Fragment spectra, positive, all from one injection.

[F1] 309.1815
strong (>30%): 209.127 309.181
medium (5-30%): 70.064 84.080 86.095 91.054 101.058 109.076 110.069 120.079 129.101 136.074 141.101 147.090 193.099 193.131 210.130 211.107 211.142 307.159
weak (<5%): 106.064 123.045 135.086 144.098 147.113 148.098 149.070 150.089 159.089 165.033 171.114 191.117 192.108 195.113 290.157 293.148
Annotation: Fragments with one fitting formula: 141.101 C7H13N2O+, 109.076 C6H9N2+, 106.064 C7H8N+, 91.054 C7H7+, 86.095 C5H12N+, 84.080 C5H10N+, 70.064 C4H8N+. Often a marker: 86.095 (leucine or isoleucine immonium), 84.080 (lysine or pipecolate immonium); isomers are possible. Candidate ion formulas, none certain: C16H25N2O4+ (87% of fragment height). It comes off at 2.6 min.

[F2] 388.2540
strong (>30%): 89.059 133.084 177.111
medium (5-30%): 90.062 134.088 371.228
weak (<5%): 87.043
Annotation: Likely Octaethylene glycol, OCCOCCOCCOCCOCCOCCOCCOCCO (C16H34O9, [M+NH4]+). Likely class: Organooxygen compounds. Confidence 0.90. It comes off at 2.7 min.
Fragment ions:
87.043 C4H7O2+
89.059 C4H9O2+ from *CCOCCO
133.084 C6H13O3+ from *CCOCCOCCO
177.111 C8H17O4+ from *CCOCCOCCOCCO
Possible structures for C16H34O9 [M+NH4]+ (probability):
0.90 Octaethylene glycol, OCCOCCOCCOCCOCCOCCOCCOCCO
0.10 something else

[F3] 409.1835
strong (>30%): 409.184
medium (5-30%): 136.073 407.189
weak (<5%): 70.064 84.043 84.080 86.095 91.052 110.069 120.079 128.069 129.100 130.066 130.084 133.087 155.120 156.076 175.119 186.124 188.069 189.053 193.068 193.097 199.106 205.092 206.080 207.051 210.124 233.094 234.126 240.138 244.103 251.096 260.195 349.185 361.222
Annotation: Fragments with one fitting formula: 120.079 C8H10N+, 86.095 C5H12N+, 84.080 C5H10N+, 70.064 C4H8N+. Often a marker: 120.079 (phenylalanine immonium), 86.095 (leucine or isoleucine immonium), 84.080 (lysine or pipecolate immonium); isomers are possible. It comes off at 2.7 min.

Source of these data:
Organism or sample type: Homo sapiens
Mass spectrometer: maXis
Preparation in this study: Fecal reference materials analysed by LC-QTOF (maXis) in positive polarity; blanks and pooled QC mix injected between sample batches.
Material: homogenized human fecal material
Method: positive polarity, maXis Q-TOF
Study: NIST Human Fecal Material Standards Positive Polarity Q-TOF
